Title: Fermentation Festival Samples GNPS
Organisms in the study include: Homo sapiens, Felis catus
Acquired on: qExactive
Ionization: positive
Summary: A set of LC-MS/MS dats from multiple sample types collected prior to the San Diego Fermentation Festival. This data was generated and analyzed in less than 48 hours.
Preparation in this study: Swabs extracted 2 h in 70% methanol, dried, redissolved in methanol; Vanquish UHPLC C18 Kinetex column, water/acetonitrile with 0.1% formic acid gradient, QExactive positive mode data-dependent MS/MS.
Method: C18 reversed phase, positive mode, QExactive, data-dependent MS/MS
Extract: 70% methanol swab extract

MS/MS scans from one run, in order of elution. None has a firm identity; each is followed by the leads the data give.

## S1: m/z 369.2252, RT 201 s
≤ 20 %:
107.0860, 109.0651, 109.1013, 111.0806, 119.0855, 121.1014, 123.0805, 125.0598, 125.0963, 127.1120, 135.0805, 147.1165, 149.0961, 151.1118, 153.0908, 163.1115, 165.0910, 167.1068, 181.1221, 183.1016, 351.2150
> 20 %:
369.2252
By mass alone: 163.1115 C11H15O+, 151.1118 C10H15O+, 149.0961 C10H13O+, 147.1165 C11H15+, 135.0805 C9H11O+, 127.1120 C8H15O+, 125.0963 C8H13O+, 125.0598 C7H9O2+, 123.0805 C8H11O+, 121.1014 C9H13+, 119.0855 C9H11+, 111.0806 C7H11O+, 109.1013 C8H13+, 109.0651 C7H9O+, 107.0860 C8H11+.

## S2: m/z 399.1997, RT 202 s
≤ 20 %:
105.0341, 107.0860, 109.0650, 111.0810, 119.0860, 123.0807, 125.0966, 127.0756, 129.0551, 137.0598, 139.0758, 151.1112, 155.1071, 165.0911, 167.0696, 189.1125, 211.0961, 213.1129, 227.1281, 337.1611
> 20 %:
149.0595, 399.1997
By mass alone: 155.1071 C9H15O2+, 139.0758 C8H11O2+, 137.0598 C8H9O2+, 129.0551 C6H9O3+, 127.0756 C7H11O2+, 125.0966 C8H13O+, 123.0807 C8H11O+, 119.0860 C9H11+, 111.0810 C7H11O+, 109.0650 C7H9O+, 107.0860 C8H11+.

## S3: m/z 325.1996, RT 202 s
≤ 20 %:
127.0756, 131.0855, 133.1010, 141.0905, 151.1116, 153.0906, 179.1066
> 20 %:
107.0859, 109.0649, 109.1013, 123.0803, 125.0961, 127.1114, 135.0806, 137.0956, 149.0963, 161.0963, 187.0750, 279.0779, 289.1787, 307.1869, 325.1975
By mass alone: 151.1116 C10H15O+, 149.0963 C10H13O+, 135.0806 C9H11O+, 133.1010 C10H13+, 131.0855 C10H11+, 127.0756 C7H11O2+, 125.0961 C8H13O+, 123.0803 C8H11O+, 109.1013 C8H13+, 109.0649 C7H9O+, 107.0859 C8H11+.

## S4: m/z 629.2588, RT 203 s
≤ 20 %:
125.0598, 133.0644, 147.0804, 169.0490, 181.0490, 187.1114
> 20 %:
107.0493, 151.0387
By mass alone: 107.0493 C7H7O+.

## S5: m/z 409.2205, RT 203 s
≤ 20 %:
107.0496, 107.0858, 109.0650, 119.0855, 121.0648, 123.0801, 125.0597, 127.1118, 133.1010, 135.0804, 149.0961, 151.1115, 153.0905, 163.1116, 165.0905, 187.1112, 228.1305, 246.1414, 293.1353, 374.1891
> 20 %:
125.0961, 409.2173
By mass alone: 163.1116 C11H15O+, 151.1115 C10H15O+, 149.0961 C10H13O+, 135.0804 C9H11O+, 133.1010 C10H13+, 127.1118 C8H15O+, 125.0961 C8H13O+, 125.0597 C7H9O2+, 121.0648 C8H9O+, 119.0855 C9H11+, 109.0650 C7H9O+, 107.0858 C8H11+, 107.0496 C7H7O+.

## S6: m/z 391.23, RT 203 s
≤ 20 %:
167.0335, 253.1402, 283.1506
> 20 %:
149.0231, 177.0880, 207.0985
Not annotated.

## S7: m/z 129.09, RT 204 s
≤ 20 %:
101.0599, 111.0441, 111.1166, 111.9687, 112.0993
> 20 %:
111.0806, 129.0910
By mass alone: 111.0806 C7H11O+, 101.0599 C5H9O2+.

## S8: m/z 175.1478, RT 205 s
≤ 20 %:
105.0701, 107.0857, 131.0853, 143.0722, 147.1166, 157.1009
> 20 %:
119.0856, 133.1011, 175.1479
By mass alone: 147.1166 C11H15+, 133.1011 C10H13+, 131.0853 C10H11+, 119.0856 C9H11+, 107.0857 C8H11+, 105.0701 C8H9+.

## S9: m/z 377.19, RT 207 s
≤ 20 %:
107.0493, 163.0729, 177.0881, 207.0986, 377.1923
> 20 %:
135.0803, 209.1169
By mass alone: 135.0803 C9H11O+, 107.0493 C7H7O+.

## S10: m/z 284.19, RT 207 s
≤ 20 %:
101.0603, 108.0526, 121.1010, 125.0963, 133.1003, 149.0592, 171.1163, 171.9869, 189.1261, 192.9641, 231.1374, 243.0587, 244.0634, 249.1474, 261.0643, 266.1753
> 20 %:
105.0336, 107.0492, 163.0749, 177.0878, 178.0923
By mass alone: 121.1010 C9H13+.

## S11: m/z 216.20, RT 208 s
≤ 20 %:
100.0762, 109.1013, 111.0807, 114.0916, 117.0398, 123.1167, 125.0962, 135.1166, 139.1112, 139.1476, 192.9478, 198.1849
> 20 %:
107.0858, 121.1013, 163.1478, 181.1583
No confident match or formula.

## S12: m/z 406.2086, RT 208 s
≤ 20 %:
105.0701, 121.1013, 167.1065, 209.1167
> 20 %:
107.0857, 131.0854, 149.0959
By mass alone: 149.0959 C10H13O+, 131.0854 C10H11+, 107.0857 C8H11+, 105.0701 C8H9+.

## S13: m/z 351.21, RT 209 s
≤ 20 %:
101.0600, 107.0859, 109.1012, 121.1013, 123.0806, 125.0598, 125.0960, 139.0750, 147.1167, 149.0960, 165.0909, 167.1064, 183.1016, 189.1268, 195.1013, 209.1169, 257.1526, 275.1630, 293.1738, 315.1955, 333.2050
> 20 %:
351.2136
By mass alone: 149.0960 C10H13O+, 147.1167 C11H15+, 125.0960 C8H13O+, 125.0598 C7H9O2+, 123.0806 C8H11O+, 121.1013 C9H13+, 109.1012 C8H13+, 107.0859 C8H11+, 101.0600 C5H9O2+.

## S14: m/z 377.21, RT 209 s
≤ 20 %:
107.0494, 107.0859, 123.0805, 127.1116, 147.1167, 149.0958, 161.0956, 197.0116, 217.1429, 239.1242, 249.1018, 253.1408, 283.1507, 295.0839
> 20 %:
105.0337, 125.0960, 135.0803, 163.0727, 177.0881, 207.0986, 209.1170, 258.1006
By mass alone: 149.0958 C10H13O+, 147.1167 C11H15+, 135.0803 C9H11O+, 127.1116 C8H15O+, 125.0960 C8H13O+, 123.0805 C8H11O+, 107.0859 C8H11+, 107.0494 C7H7O+.

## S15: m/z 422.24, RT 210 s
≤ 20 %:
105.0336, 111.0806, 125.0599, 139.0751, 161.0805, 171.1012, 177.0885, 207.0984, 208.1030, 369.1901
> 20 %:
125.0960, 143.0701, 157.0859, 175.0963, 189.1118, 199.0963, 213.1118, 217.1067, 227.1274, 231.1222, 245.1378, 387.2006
By mass alone: 157.0859 C8H13O3+, 143.0701 C7H11O3+, 125.0960 C8H13O+, 125.0599 C7H9O2+, 111.0806 C7H11O+.

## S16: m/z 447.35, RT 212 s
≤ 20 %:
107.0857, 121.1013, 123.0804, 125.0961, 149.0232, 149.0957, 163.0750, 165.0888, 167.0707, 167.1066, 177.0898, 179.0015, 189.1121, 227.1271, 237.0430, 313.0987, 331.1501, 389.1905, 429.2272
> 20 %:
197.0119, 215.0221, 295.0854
By mass alone: 167.0707 C9H11O3+, 149.0957 C10H13O+, 125.0961 C8H13O+, 123.0804 C8H11O+, 121.1013 C9H13+, 107.0857 C8H11+.

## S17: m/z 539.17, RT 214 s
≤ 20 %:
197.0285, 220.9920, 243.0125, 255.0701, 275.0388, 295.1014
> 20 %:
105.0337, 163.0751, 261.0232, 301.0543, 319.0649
No confident match or formula.

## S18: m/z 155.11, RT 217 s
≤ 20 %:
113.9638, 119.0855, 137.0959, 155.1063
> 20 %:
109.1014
No confident match or formula.

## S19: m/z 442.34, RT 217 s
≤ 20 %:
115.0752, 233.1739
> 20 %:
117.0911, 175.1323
By mass alone: 117.0911 C6H13O2+, 115.0752 C6H11O2+.

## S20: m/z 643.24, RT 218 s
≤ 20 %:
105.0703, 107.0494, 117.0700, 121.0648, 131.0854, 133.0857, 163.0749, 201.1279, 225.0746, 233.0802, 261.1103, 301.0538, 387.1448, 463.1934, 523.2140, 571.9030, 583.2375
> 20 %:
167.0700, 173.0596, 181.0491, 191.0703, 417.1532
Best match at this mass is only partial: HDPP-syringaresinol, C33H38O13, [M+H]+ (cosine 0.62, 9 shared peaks). By mass alone: 133.0857 C6H13O3+, 131.0854 C10H11+, 121.0648 C8H9O+, 117.0700 C9H9+, 107.0494 C7H7O+, 105.0703 C8H9+.

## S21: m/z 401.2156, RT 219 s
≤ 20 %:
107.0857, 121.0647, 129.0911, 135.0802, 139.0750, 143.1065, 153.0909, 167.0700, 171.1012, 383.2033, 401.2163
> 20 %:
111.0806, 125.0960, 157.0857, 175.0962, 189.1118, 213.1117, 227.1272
By mass alone: 157.0857 C8H13O3+, 143.1065 C8H15O2+, 135.0802 C9H11O+, 129.0911 C7H13O2+, 125.0960 C8H13O+, 111.0806 C7H11O+, 107.0857 C8H11+.

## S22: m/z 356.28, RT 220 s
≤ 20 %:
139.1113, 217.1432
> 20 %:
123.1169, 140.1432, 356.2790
By mass alone: 140.1432 C9H18N+, 123.1169 C9H15+.
